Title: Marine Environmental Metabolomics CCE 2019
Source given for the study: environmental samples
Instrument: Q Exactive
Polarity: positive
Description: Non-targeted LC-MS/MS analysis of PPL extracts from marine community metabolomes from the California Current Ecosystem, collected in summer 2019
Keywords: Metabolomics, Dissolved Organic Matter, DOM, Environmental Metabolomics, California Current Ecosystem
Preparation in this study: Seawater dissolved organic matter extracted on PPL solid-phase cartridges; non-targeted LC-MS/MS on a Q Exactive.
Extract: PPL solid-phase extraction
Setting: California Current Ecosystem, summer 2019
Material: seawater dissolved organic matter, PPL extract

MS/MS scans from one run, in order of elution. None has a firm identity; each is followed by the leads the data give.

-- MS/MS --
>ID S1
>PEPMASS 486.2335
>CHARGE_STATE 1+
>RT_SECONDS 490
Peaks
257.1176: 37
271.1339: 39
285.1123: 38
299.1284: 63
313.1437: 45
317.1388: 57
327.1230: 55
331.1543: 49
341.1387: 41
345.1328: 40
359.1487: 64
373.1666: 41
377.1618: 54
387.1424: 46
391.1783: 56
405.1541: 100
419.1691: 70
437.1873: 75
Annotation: The ion is C23H36NO10+.

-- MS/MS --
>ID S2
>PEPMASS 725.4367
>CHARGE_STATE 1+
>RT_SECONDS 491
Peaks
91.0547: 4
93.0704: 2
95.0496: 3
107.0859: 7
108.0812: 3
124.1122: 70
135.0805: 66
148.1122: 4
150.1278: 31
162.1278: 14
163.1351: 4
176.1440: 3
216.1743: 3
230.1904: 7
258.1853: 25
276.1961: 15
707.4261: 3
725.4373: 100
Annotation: Formula candidates: C41H61N2O9+ 0.44. Fragments with one fitting formula: 162.1278 C11H16N+, 150.1278 C10H16N+, 148.1122 C10H14N+, 124.1122 C8H14N+, 107.0859 C8H11+, 91.0547 C7H7+.

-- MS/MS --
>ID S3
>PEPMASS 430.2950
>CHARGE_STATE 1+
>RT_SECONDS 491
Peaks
96.0813: 82 "C6H10N+"
109.0652: 29 "C7H9O+"
112.0761: 76 "C6H10NO+"
233.1167: 25
243.1014: 27 "C15H15O3+"
261.1129: 37 "C15H17O4+"
271.0971: 27
275.1285: 34 "C16H19O4+"
289.1080: 29
303.1235: 48
321.1339: 46
335.1497: 33
349.1288: 41
353.1606: 35
363.1410: 39
381.1533: 59
395.1673: 28
430.2962: 100 "C26H40NO4+ precursor"
Annotation: The ion is C26H40NO4+. A better scan would help confirm this. Confidence 0.96.

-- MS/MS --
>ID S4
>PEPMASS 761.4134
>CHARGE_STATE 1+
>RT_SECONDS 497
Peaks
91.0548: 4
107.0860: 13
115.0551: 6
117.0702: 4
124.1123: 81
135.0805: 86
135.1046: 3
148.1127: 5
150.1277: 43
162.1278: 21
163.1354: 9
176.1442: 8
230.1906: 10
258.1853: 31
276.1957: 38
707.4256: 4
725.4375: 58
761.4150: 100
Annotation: Mass differences fit HCl to 725.4375. Fragments with one fitting formula: 162.1278 C11H16N+, 150.1277 C10H16N+, 148.1127 C10H14N+, 124.1123 C8H14N+, 115.0551 C9H7+, 107.0860 C8H11+.

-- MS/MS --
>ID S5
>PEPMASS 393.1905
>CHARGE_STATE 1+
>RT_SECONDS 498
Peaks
199.1113: 48 "C14H15O+"
227.1070: 69 "C15H15O2+"
241.1224: 59 "C16H17O2+"
245.1168: 46 "C15H17O3+"
255.1016: 46
255.1377: 84 "C17H19O2+"
273.1147: 46
273.1475: 45
283.1334: 65 "C18H19O3+"
287.1283: 57 "C17H19O4+"
297.1489: 52 "C19H21O3+ (loss of C2H8O4)"
301.1439: 77 "C18H21O4+ (loss of C3H8O3)"
315.1592: 100 "C19H23O4+ (loss of C2H6O3)"
333.1698: 46 "C19H25O5+ (loss of C2H4O2)"
343.1542: 67 "C20H23O5+ (loss of CH6O2)"
361.1654: 74 "C20H25O6+ (loss of CH4O)"
375.1800: 57 "C21H27O6+ (loss of H2O)"
393.1919: 61 "C21H29O7+ precursor"
Annotation: Likely formula C21H28O7 ([M+H]+, ion C21H29O7+). Confidence 0.88.

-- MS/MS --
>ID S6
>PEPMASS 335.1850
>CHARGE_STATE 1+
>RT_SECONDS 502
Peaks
157.1011: 14 "C12H13+"
173.0961: 17
187.1116: 16 "C13H15O+"
201.0908: 15 "C13H13O2+"
215.1068: 24 "C14H15O2+"
215.1422: 14
229.1225: 16 "C15H17O2+"
243.1017: 19
243.1382: 16 "C16H19O2+ (loss of C3H8O3)"
247.0962: 18 "C14H15O4+ (loss of C5H12O)"
247.1327: 15 "C15H19O3+ (loss of C4H8O2)"
257.1178: 17 "C16H17O3+ (loss of C3H10O2)"
257.1542: 17 "C17H21O2+ (loss of C2H6O3)"
275.1284: 20 "C16H19O4+ (loss of C3H8O)"
289.1799: 15 "C18H25O3+ (loss of CH2O2)"
303.1585: 100
317.1753: 16 "C19H25O4+ (loss of H2O)"
335.1857: 56 "C19H27O5+ precursor"
Annotation: The ion is C19H27O5+. Confidence 1.00.

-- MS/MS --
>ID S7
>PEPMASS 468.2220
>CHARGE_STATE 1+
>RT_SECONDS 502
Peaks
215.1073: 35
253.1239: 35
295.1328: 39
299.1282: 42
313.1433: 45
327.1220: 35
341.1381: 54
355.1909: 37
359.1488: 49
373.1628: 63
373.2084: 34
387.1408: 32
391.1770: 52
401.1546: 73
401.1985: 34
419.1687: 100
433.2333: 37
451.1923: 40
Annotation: Likely formula C23H30O9 ([M+NH4]+, ion C23H34NO9+).

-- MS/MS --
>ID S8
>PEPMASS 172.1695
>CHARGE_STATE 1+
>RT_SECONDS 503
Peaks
116.1073: 21 "C6H14NO+ (loss of C4H8)"
130.1592: 22 "C8H20N+ (loss of C2H2O)"
172.1696: 100 "C10H22NO+ precursor"
Annotation: Likely formula C10H21NO ([M+H]+, ion C10H22NO+). Confidence 0.99.
Structure candidates for C10H21NO [M+H]+, most likely first: N,N-Dibutylacetamide, CCCCN(CCCC)C(C)=O 39%; none of these 61%

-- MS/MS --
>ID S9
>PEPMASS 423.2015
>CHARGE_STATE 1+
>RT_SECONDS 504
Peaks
107.0859: 25 "C8H11+"
157.1009: 27 "C12H13+"
188.0704: 27
211.1123: 25 "C15H15O+"
215.1067: 28 "C14H15O2+"
219.1741: 100 "C15H23O+"
225.1276: 32 "C16H17O+"
243.1019: 27 "C15H15O3+"
243.1380: 30 "C16H19O2+"
257.1161: 28
271.1335: 30 "C17H19O3+"
285.1486: 37 "C18H21O3+"
313.1433: 35 "C19H21O4+"
331.1545: 25 "C19H23O5+ (loss of C3H8O3)"
345.1702: 39 "C20H25O5+ (loss of C2H6O3)"
373.1647: 29 "C21H25O6+ (loss of CH6O2)"
405.1900: 24
423.2057: 28 "C22H31O8+ precursor"
Annotation: Likely formula C22H30O8 ([M+H]+, ion C22H31O8+). Confidence 0.85.

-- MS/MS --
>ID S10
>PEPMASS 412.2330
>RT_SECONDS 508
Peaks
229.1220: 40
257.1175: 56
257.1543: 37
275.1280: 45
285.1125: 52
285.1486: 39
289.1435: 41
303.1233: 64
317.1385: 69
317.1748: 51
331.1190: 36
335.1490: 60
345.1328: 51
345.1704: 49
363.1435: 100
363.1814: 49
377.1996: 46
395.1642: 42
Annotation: Likely formula C21H30O7 ([M+NH4]+, ion C21H34NO7+).

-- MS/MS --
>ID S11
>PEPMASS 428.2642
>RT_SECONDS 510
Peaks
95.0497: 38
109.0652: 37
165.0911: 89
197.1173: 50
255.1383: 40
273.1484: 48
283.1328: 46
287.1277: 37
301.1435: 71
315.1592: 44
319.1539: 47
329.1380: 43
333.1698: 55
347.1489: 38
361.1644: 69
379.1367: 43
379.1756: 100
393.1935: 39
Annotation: The ion is C22H38NO7+. A better scan would help confirm this. Much of the strong signal is not assigned to this ion.

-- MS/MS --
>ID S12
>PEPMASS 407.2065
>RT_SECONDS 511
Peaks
157.1013: 60 "C12H13+"
227.1071: 77 "C15H15O2+"
241.1221: 87 "C16H17O2+"
255.1018: 69
269.1170: 84
269.1523: 85
287.1278: 60 "C17H19O4+"
297.1126: 72
297.1488: 100 "C19H21O3+"
315.1227: 70
315.1596: 83 "C19H23O4+ (loss of C3H8O3)"
329.1375: 68
329.1685: 70
357.1700: 59 "C21H25O5+ (loss of CH6O2)"
375.1389: 82
375.1851: 71
389.1991: 59
407.2077: 60 "C22H31O7+ precursor"
Annotation: Likely formula C22H30O7 ([M+H]+, ion C22H31O7+). A better scan would help confirm this. Confidence 0.86.

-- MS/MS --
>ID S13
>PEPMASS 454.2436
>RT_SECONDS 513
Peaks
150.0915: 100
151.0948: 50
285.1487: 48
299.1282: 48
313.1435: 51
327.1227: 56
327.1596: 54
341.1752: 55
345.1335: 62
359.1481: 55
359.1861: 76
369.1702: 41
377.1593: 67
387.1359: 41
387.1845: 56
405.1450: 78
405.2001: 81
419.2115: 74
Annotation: The ion is C23H36NO8+. Much of the strong signal is not assigned to this ion.

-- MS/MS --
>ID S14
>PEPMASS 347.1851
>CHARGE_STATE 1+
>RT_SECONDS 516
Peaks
121.1014: 34 "C9H13+"
145.1013: 26 "C11H13+"
157.1010: 25 "C12H13+"
159.1171: 34 "C12H15+"
171.1169: 26 "C13H15+"
199.1119: 24 "C14H15O+"
227.1067: 31 "C15H15O2+"
241.1223: 28 "C16H17O2+"
241.1586: 25 "C17H21O+"
255.1382: 25 "C17H19O2+ (loss of C3H8O3)"
269.1187: 25 "C17H17O3+ (loss of C3H10O2)"
269.1528: 30
287.1284: 33 "C17H19O4+ (loss of C3H8O)"
287.1644: 34 "C18H23O3+ (loss of C2H4O2)"
301.1800: 29 "C19H25O3+ (loss of CH2O2)"
315.1598: 28 "C19H23O4+ (loss of CH4O)"
329.1750: 49 "C20H25O4+ (loss of H2O)"
347.1857: 100 "C20H27O5+ precursor"
Annotation: The ion is C20H27O5+. A better scan would help confirm this. Confidence 0.97.

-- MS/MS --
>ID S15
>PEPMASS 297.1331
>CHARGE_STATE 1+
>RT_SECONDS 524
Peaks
121.0649: 11 "C8H9O+"
145.0647: 17 "C10H9O+"
159.0806: 14 "C11H11O+"
161.0961: 23 "C11H13O+"
173.0598: 100
177.0549: 14 "C10H9O3+"
177.0912: 23 "C11H13O2+"
187.0760: 12 "C12H11O2+"
188.0833: 24 "C12H12O2+•"
189.0911: 40 "C12H13O2+"
205.0859: 80 "C12H13O3+ (loss of C3H8O3)"
205.1215: 12
206.0939: 11 "C12H14O3+•"
209.0806: 20 "C11H13O4+ (loss of C4H8O2)"
221.1172: 53 "C13H17O3+ (loss of C2H4O3)"
237.1118: 99 "C13H17O4+ (loss of C2H4O2)"
265.1073: 31 "C14H17O5+ (loss of CH4O)"
265.1434: 12
Annotation: Likely formula C15H20O6 ([M+H]+, ion C15H21O6+). Confidence 0.90.

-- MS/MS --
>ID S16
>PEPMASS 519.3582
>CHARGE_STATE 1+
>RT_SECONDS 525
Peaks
93.0703: 3
95.0496: 2
95.0863: 2
107.0859: 4
109.0649: 3
119.0859: 3
121.0651: 2
121.1013: 3
147.0801: 2
173.0965: 2
214.1593: 17 "C15H20N+"
216.1746: 2
229.1824: 12 "C16H23N+•"
256.2064: 10 "C18H26N+"
324.2696: 5 "C23H34N+"
475.3687: 100 "C32H47N2O+ (loss of CO2)"
501.2506: 2
519.3577: 52 "C33H47N2O3+ precursor"
Annotation: Tentative composition C33H47N2O3+. Confidence 0.86.

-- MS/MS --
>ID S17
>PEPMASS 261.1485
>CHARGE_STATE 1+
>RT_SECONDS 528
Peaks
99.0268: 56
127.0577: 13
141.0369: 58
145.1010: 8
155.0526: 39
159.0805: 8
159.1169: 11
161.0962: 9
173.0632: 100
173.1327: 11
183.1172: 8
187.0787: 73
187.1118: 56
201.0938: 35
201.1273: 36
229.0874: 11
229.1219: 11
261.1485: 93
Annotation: The ion is C16H21O3+. Much of the strong signal is not assigned to this ion.

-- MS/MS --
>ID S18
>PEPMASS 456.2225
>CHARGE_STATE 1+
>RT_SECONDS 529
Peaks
199.1121: 38 "C14H15O+"
227.1070: 57 "C15H15O2+"
255.1010: 39
259.1332: 63 "C16H19O3+"
269.1174: 44
287.1281: 77
301.1434: 57
315.1226: 73
319.1538: 45 "C18H23O5+"
329.1384: 63 "C19H21O5+"
347.1493: 98 "C19H23O6+"
361.1632: 46
365.1594: 46 "C19H25O7+ (loss of C3H9NO2)"
375.1436: 57 "C20H23O7+ (loss of C2H11NO2)"
379.1757: 53 "C20H27O7+ (loss of C2H7NO2)"
389.1560: 56
407.1686: 100
421.1782: 41
Annotation: The ion is C22H34NO9+. Confidence 1.00.

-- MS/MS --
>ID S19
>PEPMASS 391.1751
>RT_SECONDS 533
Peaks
115.0756: 5 "C6H11O2+"
143.0705: 5 "C7H11O3+"
149.0234: 30 "C8H5O3+"
149.0960: 6 "C10H13O+"
161.0962: 7 "C11H13O+"
173.0962: 100
197.0962: 3
199.1116: 4
201.0911: 4 "C13H13O2+"
223.0952: 4
239.1431: 4
267.1379: 4
281.1535: 11 "C19H21O2+"
299.1636: 20
309.1484: 7 "C20H21O3+ (loss of CH6O4)"
313.1802: 4
327.1589: 9 "C20H23O4+ (loss of CH2O2 + H2O)"
391.1705: 8
Annotation: Likely formula C21H26O7 ([M+H]+, ion C21H27O7+). Confidence 0.86.

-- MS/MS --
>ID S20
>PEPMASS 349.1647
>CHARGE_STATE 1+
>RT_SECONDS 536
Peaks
145.1015: 47 "C11H13+"
157.1012: 54 "C12H13+"
159.1171: 49 "C12H15+"
173.0963: 56
183.1169: 52 "C14H15+"
211.1126: 70 "C15H15O+"
215.1073: 59 "C14H15O2+"
229.1225: 92 "C15H17O2+"
243.1379: 56 "C16H19O2+"
257.1170: 62 "C16H17O3+ (loss of C3H8O3)"
271.1335: 79 "C17H19O3+ (loss of C2H6O3)"
271.1696: 58 "C18H23O2+ (loss of CH2O4)"
275.1283: 50 "C16H19O4+ (loss of C3H6O2)"
289.1440: 82 "C17H21O4+ (loss of C2H4O2)"
317.1388: 74 "C18H21O5+ (loss of CH4O)"
331.1910: 66
332.1937: 94
349.1637: 100 "C19H25O6+ precursor"
Annotation: The ion is C19H25O6+. Confidence 1.00.

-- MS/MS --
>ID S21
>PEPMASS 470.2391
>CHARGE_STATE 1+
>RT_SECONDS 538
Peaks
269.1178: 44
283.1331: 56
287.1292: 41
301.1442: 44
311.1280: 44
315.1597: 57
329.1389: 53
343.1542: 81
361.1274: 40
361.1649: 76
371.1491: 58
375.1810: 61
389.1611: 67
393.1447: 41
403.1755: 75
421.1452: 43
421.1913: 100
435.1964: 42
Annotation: The ion is C23H36NO9+.

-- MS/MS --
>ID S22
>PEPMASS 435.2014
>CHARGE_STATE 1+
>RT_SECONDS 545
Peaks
83.0497: 25 "C5H7O+"
93.0706: 27 "C7H9+"
95.0861: 28 "C7H11+"
109.0652: 28 "C7H9O+"
119.0859: 32 "C9H11+"
121.1018: 26 "C9H13+"
133.1012: 31 "C10H13+"
135.0806: 25 "C9H11O+"
157.1010: 26 "C12H13+"
237.1279: 26 "C17H17O+"
265.1235: 28
279.1378: 27
283.1335: 38 "C18H19O3+"
297.1487: 42 "C19H21O3+"
325.1434: 35 "C20H21O4+"
343.1543: 31 "C20H23O5+ (loss of C3H8O3)"
403.1721: 30
435.2032: 100 "C23H31O8+ precursor"
Annotation: Likely formula C23H30O8 ([M+H]+, ion C23H31O8+). Confidence 0.81.

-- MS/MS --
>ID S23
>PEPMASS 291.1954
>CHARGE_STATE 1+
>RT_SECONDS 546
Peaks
119.0858: 33 "C9H11+"
133.1013: 30 "C10H13+"
145.1010: 33 "C11H13+"
157.1011: 36 "C12H13+"
171.1169: 45 "C13H15+"
185.1326: 31 "C14H17+"
189.0913: 33 "C12H13O2+"
205.1222: 33 "C13H17O2+ (loss of C5H10O)"
213.1274: 30 "C15H17O+ (loss of C3H10O2)"
217.1216: 34
231.1022: 53
231.1381: 93 "C15H19O2+ (loss of C3H8O)"
231.1735: 33
245.1530: 38
259.1336: 100
273.1494: 38
273.1855: 92 "C18H25O2+ (loss of H2O)"
291.1959: 66 "C18H27O3+ precursor"
Annotation: The ion is C18H27O3+. Confidence 1.00.

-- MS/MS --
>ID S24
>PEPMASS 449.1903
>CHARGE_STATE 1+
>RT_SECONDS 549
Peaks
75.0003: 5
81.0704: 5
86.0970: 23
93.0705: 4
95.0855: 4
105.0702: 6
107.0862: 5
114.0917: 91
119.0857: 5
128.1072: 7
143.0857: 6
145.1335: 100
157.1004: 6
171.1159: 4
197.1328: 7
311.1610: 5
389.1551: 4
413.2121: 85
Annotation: Fragments with one fitting formula: 143.0857 C11H11+, 128.1072 C7H14NO+, 114.0917 C6H12NO+, 105.0702 C8H9+, 86.0970 C5H12N+, 81.0704 C6H9+.

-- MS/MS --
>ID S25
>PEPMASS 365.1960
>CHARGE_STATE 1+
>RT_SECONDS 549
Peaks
119.0857: 47 "C9H11+"
121.0650: 100 "C8H9O+"
135.0803: 57 "C9H11O+"
137.0961: 52 "C9H13O+"
157.1012: 61 "C12H13+"
163.0753: 61 "C10H11O2+"
171.1168: 48 "C13H15+"
185.1323: 59 "C14H17+"
199.1118: 59 "C14H15O+"
217.1217: 47
227.1068: 51
227.1420: 54
245.1167: 49
273.1126: 57
273.1488: 56 "C17H21O3+ (loss of C3H8O3)"
287.1641: 74 "C18H23O3+ (loss of C2H6O3)"
315.1592: 53 "C19H23O4+ (loss of CH6O2)"
333.1698: 63 "C19H25O5+ (loss of CH4O)"
Annotation: Likely formula C20H28O6 ([M+H]+, ion C20H29O6+). Confidence 0.71.
